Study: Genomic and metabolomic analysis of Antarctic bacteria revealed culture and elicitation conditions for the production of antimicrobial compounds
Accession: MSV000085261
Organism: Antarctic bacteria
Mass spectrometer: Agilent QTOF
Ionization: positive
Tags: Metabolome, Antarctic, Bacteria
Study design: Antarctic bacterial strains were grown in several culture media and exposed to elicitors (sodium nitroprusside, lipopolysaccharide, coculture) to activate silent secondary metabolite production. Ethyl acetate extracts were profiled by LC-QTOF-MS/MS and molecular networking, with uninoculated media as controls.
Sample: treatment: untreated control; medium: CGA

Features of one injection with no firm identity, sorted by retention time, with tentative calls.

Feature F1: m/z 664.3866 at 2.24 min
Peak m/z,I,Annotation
87.0480,5,
160.0376,3,
286.0890,4,
318.2150,5,
350.2249,3,
351.2927,6,C16H39N4O4+
378.3224,5,
405.2274,7,
494.2103,4,C21H33N3NaO9+ loss of C10H22N2
517.2961,9,C25H42N4NaO6+ loss of C6H13NO3
551.2930,8,
552.2980,3,
553.3191,4,
664.3873,100,C31H55N5NaO9+ (precursor)
-> Ion formula probably C31H55N5NaO9+. This ion alone may not settle the call. Estimated probability 0.78.

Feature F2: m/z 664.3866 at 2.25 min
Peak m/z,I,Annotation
70.0651,40,C4H8N+
71.0493,30,C4H7O+
87.0420,28,
115.0868,76,C5H11N2O+
139.0516,19,
164.1081,38,C10H14NO+
312.1562,20,
345.2104,33,
480.2744,33,
551.3192,34,
552.3150,40,
565.3240,47,
647.3922,28,
664.3888,100,C31H55N5NaO9+ (precursor)
-> Likely formula C31H55N5O9 ([M+Na]+, ion C31H55N5NaO9+). This ion alone may not settle the call. Estimated probability 0.88.

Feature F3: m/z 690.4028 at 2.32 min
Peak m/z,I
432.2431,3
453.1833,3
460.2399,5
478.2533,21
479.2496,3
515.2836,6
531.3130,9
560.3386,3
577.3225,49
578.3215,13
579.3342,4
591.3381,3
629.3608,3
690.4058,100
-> Likely formula C33H57N5O9 ([M+Na]+, ion C33H57N5NaO9+). Likely class: Peptidomimetics. A better scan would help confirm this. Estimated probability 0.92.
Structure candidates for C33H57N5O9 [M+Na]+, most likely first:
Stephensiolide F, CCCCCCC=CCCCC(=O)NC1C(=O)NC(CO)C(=O)NC(CO)C(=O)NC(C(C)C)C(=O)NC(C(C)CC)C(=O)OC1C, p=0.27
other, p=0.73

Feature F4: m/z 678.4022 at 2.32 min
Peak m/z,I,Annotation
103.0739,1,
227.1154,1,
241.1353,1,
367.2921,1,
462.2479,1,
480.2602,2,
496.2392,1,
549.3134,1,
566.3277,1,
579.3411,3,C29H47N4O8+ loss of C3H10NNaO
580.3585,1,
660.3721,1,
663.5508,1,
678.4066,100,C32H57N5NaO9+ (precursor)
-> Ion formula probably C32H57N5NaO9+. This ion alone may not settle the call. Estimated probability 0.73.

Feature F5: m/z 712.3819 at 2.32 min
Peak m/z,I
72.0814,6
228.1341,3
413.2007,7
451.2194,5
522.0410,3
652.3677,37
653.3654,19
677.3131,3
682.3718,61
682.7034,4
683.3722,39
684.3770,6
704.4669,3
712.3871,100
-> Mass differences fit CH2O to 682.3718. Fragments with one fitting formula: 72.0814 C4H10N+. No confident formula. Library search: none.

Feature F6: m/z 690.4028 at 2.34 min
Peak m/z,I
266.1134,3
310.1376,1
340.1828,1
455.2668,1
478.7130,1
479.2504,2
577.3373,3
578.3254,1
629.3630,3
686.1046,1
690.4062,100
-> Likely formula C33H57N5O9 ([M+Na]+, ion C33H57N5NaO9+). Likely class: Peptidomimetics. A better scan would help confirm this. Estimated probability 0.92.
Structure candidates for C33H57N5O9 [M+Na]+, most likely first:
Stephensiolide F, CCCCCCC=CCCCC(=O)NC1C(=O)NC(CO)C(=O)NC(CO)C(=O)NC(C(C)C)C(=O)NC(C(C)CC)C(=O)OC1C, p=0.27
other, p=0.73

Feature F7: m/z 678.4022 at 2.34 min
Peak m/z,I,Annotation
107.0849,7,C8H11+
332.2387,5,
346.2278,1,
403.3145,4,
419.2391,4,
420.2643,1,C17H39N3NaO7+
448.5287,3,
452.2255,1,
466.2442,1,
631.3859,2,
663.4080,1,
674.2012,2,
678.4053,100,C32H57N5NaO9+ (precursor)
-> Ion formula probably C32H57N5NaO9+. This ion alone may not settle the call. Estimated probability 0.72.

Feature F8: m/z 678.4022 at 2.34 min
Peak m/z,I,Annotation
141.0769,6,C5H9N4O+
331.1934,4,
343.2637,4,
349.2041,15,
349.2802,6,
419.2443,7,
420.2447,10,
531.2981,8,
549.3202,7,
565.3357,6,
634.3731,7,
644.6094,4,
674.6685,4,
678.4074,100,C32H57N5NaO9+ (precursor)
-> Ion formula probably C32H57N5NaO9+. This ion alone may not settle the call. Estimated probability 0.71.
